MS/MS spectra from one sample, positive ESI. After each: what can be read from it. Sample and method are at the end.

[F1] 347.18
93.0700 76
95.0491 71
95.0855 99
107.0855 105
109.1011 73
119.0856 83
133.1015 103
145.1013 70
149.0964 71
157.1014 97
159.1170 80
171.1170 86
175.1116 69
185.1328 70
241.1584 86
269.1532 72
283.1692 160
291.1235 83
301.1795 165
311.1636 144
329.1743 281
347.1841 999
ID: Low-mass fragments fit 171.1170 C13H15+, 159.1170 C12H15+, 149.0964 C10H13O+, 119.0856 C9H11+, 109.1011 C8H13+, 107.0855 C8H11+, 95.0855 C7H11+, 95.0491 C6H7O+, 93.0700 C7H9+. It comes off at 7.9 min.

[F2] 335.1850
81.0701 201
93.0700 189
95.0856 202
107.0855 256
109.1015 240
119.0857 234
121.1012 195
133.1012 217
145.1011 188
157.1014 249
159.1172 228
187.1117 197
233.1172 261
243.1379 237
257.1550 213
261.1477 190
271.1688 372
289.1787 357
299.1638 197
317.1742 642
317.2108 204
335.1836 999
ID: Low-mass fragments fit 159.1172 C12H15+, 121.1012 C9H13+, 119.0857 C9H11+, 109.1015 C8H13+, 107.0855 C8H11+, 95.0856 C7H11+, 93.0700 C7H9+, 81.0701 C6H9+. It comes off at 7.9 min.

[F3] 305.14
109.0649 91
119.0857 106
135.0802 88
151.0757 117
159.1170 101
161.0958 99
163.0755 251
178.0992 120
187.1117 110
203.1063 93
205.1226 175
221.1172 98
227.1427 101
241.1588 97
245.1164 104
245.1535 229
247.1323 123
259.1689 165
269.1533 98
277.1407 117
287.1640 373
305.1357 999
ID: Low-mass fragments fit 159.1170 C12H15+, 119.0857 C9H11+, 109.0649 C7H9O+. It comes off at 7.9 min.

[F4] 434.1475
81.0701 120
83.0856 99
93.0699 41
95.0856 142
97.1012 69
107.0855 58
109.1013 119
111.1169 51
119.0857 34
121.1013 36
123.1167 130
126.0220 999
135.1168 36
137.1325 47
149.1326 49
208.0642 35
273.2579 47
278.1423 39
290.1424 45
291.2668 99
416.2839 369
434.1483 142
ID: Low-mass fragments fit 123.1167 C9H15+, 111.1169 C8H15+, 109.1013 C8H13+, 107.0855 C8H11+, 97.1012 C7H13+, 95.0856 C7H11+, 83.0856 C6H11+, 81.0701 C6H9+. It comes off at 7.9 min.

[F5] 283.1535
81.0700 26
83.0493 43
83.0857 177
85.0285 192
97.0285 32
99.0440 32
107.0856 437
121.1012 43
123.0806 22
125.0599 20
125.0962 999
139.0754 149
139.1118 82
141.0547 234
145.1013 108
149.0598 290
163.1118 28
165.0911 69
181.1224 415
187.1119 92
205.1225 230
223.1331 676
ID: Low-mass fragments fit 141.0547 C7H9O3+, 139.1118 C9H15O+, 125.0962 C8H13O+, 107.0856 C8H11+, 85.0285 C4H5O2+, 83.0857 C6H11+. It comes off at 7.9 min.

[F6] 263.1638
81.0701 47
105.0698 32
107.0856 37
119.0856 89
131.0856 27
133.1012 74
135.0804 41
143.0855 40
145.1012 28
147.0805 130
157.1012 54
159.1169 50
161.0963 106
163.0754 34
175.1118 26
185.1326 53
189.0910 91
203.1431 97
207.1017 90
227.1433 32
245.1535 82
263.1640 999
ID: Low-mass fragments fit 159.1169 C12H15+, 143.0855 C11H11+, 135.0804 C9H11O+, 131.0856 C10H11+, 119.0856 C9H11+, 107.0856 C8H11+, 105.0698 C8H9+, 81.0701 C6H9+. It comes off at 7.9 min.

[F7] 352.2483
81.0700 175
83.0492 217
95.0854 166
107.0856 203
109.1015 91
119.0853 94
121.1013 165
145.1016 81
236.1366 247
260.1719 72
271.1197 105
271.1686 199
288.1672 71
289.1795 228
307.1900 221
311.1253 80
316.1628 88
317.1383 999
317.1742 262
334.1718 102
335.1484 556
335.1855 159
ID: Low-mass fragments fit 121.1013 C9H13+, 119.0853 C9H11+, 109.1015 C8H13+, 107.0856 C8H11+, 95.0854 C7H11+, 83.0492 C5H7O+, 81.0700 C6H9+. It comes off at 7.9 min.

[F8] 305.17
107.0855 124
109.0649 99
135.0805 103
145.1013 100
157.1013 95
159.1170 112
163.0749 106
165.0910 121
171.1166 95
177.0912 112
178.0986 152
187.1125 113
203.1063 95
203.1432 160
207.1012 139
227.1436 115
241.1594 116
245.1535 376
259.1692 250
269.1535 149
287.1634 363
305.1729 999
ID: Low-mass fragments fit 159.1170 C12H15+, 135.0805 C9H11O+, 109.0649 C7H9O+, 107.0855 C8H11+. It comes off at 7.9 min.

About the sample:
Source given for the study: environmental samples
Acquired on: Q Exactive
Sample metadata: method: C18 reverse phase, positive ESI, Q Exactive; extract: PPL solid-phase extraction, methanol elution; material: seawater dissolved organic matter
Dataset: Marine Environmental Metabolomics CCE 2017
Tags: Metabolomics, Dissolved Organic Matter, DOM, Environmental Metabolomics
